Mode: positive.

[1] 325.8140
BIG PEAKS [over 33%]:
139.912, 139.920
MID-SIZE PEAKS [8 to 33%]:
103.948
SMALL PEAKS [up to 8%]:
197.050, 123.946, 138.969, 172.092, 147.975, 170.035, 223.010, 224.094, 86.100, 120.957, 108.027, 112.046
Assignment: Likely inorganic or metal-containing ion. (p = 0.65). Observed at 26 s.

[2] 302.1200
BIG PEAKS [over 33%]:
191.071 [C11H11O3+]
MID-SIZE PEAKS [8 to 33%]:
163.075 [C10H11O2+], 112.088, 95.062
SMALL PEAKS [up to 8%]:
192.082, 148.053, 176.967, 192.073, 176.960, 160.054, 164.088, 72.082, 164.078, 148.071, 220.101, 220.952, 220.070, 168.154, 266.216, 160.044, 143.125, 148.966, 119.043, 107.089, 176.044, 105.075, 251.261, 91.053, 184.076, 133.033, 219.970, 98.065, 86.095, 225.063, 238.196, 261.169
Assignment: Tentative composition C17H17FNO3+. (p = 0.74). Observed at 196 s.

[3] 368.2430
BIG PEAKS [over 33%]:
112.112 [C7H14N+]
MID-SIZE PEAKS [8 to 33%]:
114.095, 265.186, 327.080, 220.191 [C11H26NO3+], 286.106, 139.043, 204.978
SMALL PEAKS [up to 8%]:
223.120, 351.174, 187.091, 175.023, 204.996, 113.116, 337.123, 259.169 [C17H23O2+], 189.161, 250.141 [C14H20NO3+], 131.093, 195.104, 233.980, 127.077 [C7H11O2+], 224.041, 239.132, 315.158, 287.157, 188.077, 202.094, 295.157 [C16H23O5+ (loss of C4H11N)], 149.021, 149.133 [C11H17+], 352.183, 280.147, 307.239, 328.093, 210.052
Assignment: Tentative composition C20H34NO5+. (p = 0.59). Observed at 311 s.

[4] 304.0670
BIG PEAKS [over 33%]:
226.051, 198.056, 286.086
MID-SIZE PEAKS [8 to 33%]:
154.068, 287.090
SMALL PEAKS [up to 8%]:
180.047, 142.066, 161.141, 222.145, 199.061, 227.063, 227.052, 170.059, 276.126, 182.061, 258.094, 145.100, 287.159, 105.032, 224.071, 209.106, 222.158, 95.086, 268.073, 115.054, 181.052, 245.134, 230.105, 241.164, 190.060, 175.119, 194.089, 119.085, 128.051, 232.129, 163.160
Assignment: Likely metal adduct ion. (p = 0.51). Observed at 369 s.

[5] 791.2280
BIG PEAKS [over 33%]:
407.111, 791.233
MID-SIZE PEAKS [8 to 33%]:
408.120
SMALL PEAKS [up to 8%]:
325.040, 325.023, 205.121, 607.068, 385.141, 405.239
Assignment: Tentative composition C42H40NaO14+. (p = 0.57). Observed at 403 s.

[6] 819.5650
BIG PEAKS [over 33%]:
133.087 [C6H13O3+], 177.113 [C8H17O4+], 89.060 [C4H9O2+]
MID-SIZE PEAKS [8 to 33%]:
221.138 [C10H21O5+], 141.163 [C10H21+], 273.247
SMALL PEAKS [up to 8%]:
117.093, 265.165 [C12H25O6+], 175.099, 131.069 [C6H11O3+], 134.089, 679.429, 161.114, 90.063, 819.575 [C40H83O16+ (precursor)], 178.118, 679.398, 309.200, 267.184, 223.154, 85.100, 219.124, 142.170, 680.424, 87.045, 175.092, 71.090, 135.100, 157.085, 223.146, 99.117, 591.354, 353.213, 135.108, 441.259, 462.289
Assignment: [M+H]+ of C40H82O16; a weak lead is CCCCCCCCCCOCCOCCOCCOCCOCCOCCOCCOCCOCCOCCOCCOCCOCCOCCOCCO or something close to it. (p = 0.51). Observed at 580 s.

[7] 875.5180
BIG PEAKS [over 33%]:
133.088, 225.126 [C16H17O+], 177.114, 373.217 [C26H29O2+]
MID-SIZE PEAKS [8 to 33%]:
89.061, 105.072, 225.137, 875.524 [C48H75O14+ (precursor)], 313.182 [C20H25O3+], 221.138, 149.099, 226.133, 771.466 [C44H67O11+], 374.222
SMALL PEAKS [up to 8%]:
131.070 [C6H11O3+], 87.044 [C4H7O2+], 251.150 [C11H23O6+], 265.171, 309.194 [C14H29O7+], 131.080, 147.086, 177.126 [C12H17O+], 175.106, 859.503, 269.145, 329.187 [C24H25O+], 249.127 [C18H17O+], 772.479, 105.080, 311.162 [C20H23O3+], 269.162 [C11H25O7+], 134.088, 131.089, 219.123, 165.095, 311.179
Assignment: Likely formula C48H74O14 ([M+H]+, ion C48H75O14+). (p = 0.74). Observed at 596 s.
Ranked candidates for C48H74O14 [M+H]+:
CC(c1ccccc1)c1ccc(OCCOCCOCCOCCOCCOCCOCCOCCOCCOCCOCCOCCOCCO)c(C(C)c2ccccc2)c1: 18%
not listed: 82%

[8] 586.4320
BIG PEAKS [over 33%]:
133.089, 89.060
MID-SIZE PEAKS [8 to 33%]:
177.112, 199.208, 507.325, 89.068, 243.231 [C15H31O2+], 371.241 [C20H35O6+], 117.090 [C6H13O2+], 569.431, 415.258
SMALL PEAKS [up to 8%]:
155.187, 134.088, 177.121, 71.088, 99.120, 107.029, 528.300, 221.139, 305.117, 546.339, 266.170, 178.118, 354.223, 357.119, 387.188, 415.243, 328.227, 507.353, 97.103, 291.178, 379.310, 436.247, 569.400, 117.098, 345.264
Assignment: Tentative composition C32H60NO8+. The call may need more than this one scan. (p = 0.60). Observed at 605 s.

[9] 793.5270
BIG PEAKS [over 33%]:
291.234 [C19H31O2+], 793.534 [C41H77O14+ (precursor)], 133.085 [C6H13O3+], 177.113 [C8H17O4+], 133.094, 175.096 [C8H15O4+]
MID-SIZE PEAKS [8 to 33%]:
209.122, 89.064, 131.071 [C6H11O3+], 247.206 [C17H27O+], 89.058, 317.253, 175.102, 87.044 [C4H7O2+], 211.137, 292.240, 265.165 [C12H25O6+], 134.092, 343.224 [C22H31O3+], 367.210 [C20H31O6+], 87.050, 221.139 [C10H21O5+], 274.234
SMALL PEAKS [up to 8%]:
219.124 [C10H19O5+], 248.214, 297.168 [C16H25O5+], 379.292, 107.049 [C7H7O+], 263.154, 592.388, 163.117, 221.151, 335.259 [C21H35O3+], 117.091 [C6H13O2+], 511.368, 85.108
Assignment: Tentative composition C41H77O14+. (p = 0.57). Observed at 617 s.
Ranked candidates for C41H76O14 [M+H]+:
CCCCCCCCCc1ccc(OCCOCCOCCOCCOCCOCCOCCOCCOCCOCCOCCOCCOCCO)cc1: 38%
not listed: 62%

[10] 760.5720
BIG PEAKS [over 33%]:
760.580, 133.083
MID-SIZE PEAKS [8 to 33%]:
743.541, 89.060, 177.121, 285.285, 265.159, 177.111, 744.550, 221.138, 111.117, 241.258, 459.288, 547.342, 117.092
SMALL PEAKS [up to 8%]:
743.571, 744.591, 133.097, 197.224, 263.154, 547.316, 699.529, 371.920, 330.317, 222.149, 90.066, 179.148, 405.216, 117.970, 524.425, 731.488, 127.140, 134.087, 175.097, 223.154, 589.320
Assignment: Tentative composition C38H82NO13+. Observed at 689 s.

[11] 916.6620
BIG PEAKS [over 33%]:
916.660 [C50H95NO11P+ (precursor)], 309.280 [C20H37O2+]
MID-SIZE PEAKS [8 to 33%]:
310.286, 899.630 [C50H92O11P+ (loss of NH3)]
SMALL PEAKS [up to 8%]:
900.653, 441.359 [C26H49O5+], 177.117, 780.585, 900.625 [C49H91NO11P+ (loss of CH4)], 899.672, 441.384, 397.335, 177.126, 273.263, 592.355, 89.061, 709.782, 601.351, 693.437, 335.302, 133.081, 221.130, 441.255, 281.111, 131.077, 752.333, 245.227, 125.131, 899.576, 222.141, 265.166, 442.261, 618.466, 835.568, 555.321, 781.939
Assignment: Tentative composition C50H95NO11P+. (p = 0.54). Observed at 714 s.

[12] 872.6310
BIG PEAKS [over 33%]:
872.626 [C44H90NO15+ (precursor)], 309.281 [C20H37O2+]
MID-SIZE PEAKS [8 to 33%]:
855.598 [C44H87O15+ (loss of NH3)], 310.286, 856.609
SMALL PEAKS [up to 8%]:
133.085 [C6H13O3+], 855.629, 353.301, 547.343, 133.092, 441.355, 627.923, 398.348, 353.323, 309.210, 177.107, 177.117, 442.353, 221.128, 354.309, 855.653, 583.497, 593.675, 221.149, 857.446, 222.146, 263.153, 219.127
Assignment: Tentative composition C44H90NO15+. (p = 0.50). Observed at 715 s.
Ranked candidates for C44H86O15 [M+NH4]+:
CCCCCCCCC=CCCCCCCCC(=O)OCCOCCOCCOCCOCCOCCOCCOCCOCCOCCOCCOCCOCCO (in silico): 22%
not listed: 78%

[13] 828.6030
BIG PEAKS [over 33%]:
309.281 [C20H37O2+], 828.605 [C42H86NO14+ (precursor)]
MID-SIZE PEAKS [8 to 33%]:
811.569
SMALL PEAKS [up to 8%]:
811.598, 353.308, 310.288, 133.085 [C6H13O3+], 812.570, 177.111 [C8H17O4+], 310.276 [C19H36NO2+], 89.058, 768.569, 221.142, 442.371, 310.301, 335.305, 309.198, 441.364, 397.246, 354.323, 133.099, 89.065, 265.156
Assignment: [M+NH4]+ of C42H82O14; a weak lead is CCCCCCCCC=CCCCCCCCC(=O)OCCOCCOCCOCCOCCOCCOCCOCCOCCOCCOCCOCCO or something close to it. (p = 0.55). Observed at 716 s.
Ranked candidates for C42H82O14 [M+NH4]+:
CCCCCCCCC=CCCCCCCCC(=O)OCCOCCOCCOCCOCCOCCOCCOCCOCCOCCOCCOCCO: 55%
CCCCCCCCC=CCCCCCCCC(=O)C(O)COCCOCCOCCOCCOCCOCCOCCOCCOCCOCCOCCO: 5%
not listed: 40%

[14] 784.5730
BIG PEAKS [over 33%]:
309.278 [C20H37O2+]
MID-SIZE PEAKS [8 to 33%]:
784.578 [C40H82NO13+ (precursor)], 310.284, 767.559
SMALL PEAKS [up to 8%]:
133.091, 177.115, 353.307, 89.064, 133.081, 441.364, 668.413, 768.554, 89.057, 291.267, 177.107, 485.380, 335.295, 767.524, 336.289, 723.527, 397.339, 354.318
Assignment: Likely formula C40H78O13 ([M+NH4]+, ion C40H82NO13+). (p = 0.79). Observed at 716 s.
Ranked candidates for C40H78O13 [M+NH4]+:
CCCCCCCCC=CCCCCCCCC(=O)OCCOCCOCCOCCOCCOCCOCCOCCOCCOCCOCCO (in silico): 20%
not listed: 80%

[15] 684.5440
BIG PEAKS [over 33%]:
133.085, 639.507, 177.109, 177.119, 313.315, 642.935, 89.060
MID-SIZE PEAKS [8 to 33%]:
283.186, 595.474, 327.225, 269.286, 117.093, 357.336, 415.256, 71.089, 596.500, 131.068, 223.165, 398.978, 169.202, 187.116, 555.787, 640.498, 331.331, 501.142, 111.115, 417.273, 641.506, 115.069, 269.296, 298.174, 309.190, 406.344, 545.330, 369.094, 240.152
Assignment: Tentative composition C39H74NO8+. Observed at 740 s.

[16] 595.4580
BIG PEAKS [over 33%]:
89.061, 133.087
MID-SIZE PEAKS [8 to 33%]:
283.261 [C18H35O2+], 177.113, 578.406, 340.357, 225.268, 538.840, 212.130, 85.105, 101.059 [C5H9O2+], 131.069 [C6H11O3+], 209.091, 534.977, 539.370
SMALL PEAKS [up to 8%]:
313.299, 465.705, 551.402, 551.460, 309.188, 312.324, 112.123, 198.122, 227.984, 550.204, 578.593, 225.250, 281.059, 283.065, 328.192, 499.440 [C30H59O5+ (loss of C5H4O2)], 427.239, 380.254, 408.149
Assignment: Tentative composition C35H63O7+. (p = 0.57). Observed at 740 s.

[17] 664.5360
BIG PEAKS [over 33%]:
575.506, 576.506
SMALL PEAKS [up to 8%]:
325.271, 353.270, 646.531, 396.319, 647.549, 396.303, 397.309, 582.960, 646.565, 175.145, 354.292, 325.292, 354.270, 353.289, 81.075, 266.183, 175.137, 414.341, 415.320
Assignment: Likely inorganic or metal-containing ion. (p = 0.80). Observed at 743 s.

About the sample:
Study design: Root exudates of about 19 cover crop species were profiled by untapped LC-MS/MS in data-dependent acquisition mode. Each species has about three replicates, alongside pooled QC and blank samples. The design supports comparing exudate profiles between species.
Preparation in this study: Root exudates analyzed by UPLC coupled to Xevo G2-XS Q-TOF mass spectrometer in fast DDA mode.
Run type: pooled QC
Study: CoverCrop RootExudates LCMS/MS DDA
